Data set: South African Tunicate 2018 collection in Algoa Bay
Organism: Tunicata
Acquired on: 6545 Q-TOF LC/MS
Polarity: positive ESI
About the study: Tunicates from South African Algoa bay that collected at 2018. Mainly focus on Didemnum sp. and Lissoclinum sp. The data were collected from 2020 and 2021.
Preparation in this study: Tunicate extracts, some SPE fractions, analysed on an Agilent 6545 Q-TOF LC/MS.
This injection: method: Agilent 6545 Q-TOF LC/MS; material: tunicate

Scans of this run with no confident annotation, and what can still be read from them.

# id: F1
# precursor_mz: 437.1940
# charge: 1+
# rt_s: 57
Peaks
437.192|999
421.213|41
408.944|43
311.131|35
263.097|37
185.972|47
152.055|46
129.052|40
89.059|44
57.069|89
Small ions: 89.059 C4H9O2+.

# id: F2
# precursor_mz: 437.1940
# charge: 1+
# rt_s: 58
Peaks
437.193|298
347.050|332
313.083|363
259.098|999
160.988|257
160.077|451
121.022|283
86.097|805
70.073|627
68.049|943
Small ions: 86.097 C5H12N+, 68.049 C4H6N+.

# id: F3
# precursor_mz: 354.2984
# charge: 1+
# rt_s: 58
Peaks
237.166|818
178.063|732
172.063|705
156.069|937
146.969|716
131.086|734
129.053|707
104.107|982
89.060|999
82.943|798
Tentative composition C19H41NNaO3+. Another ion of the same compound would help confirm this.
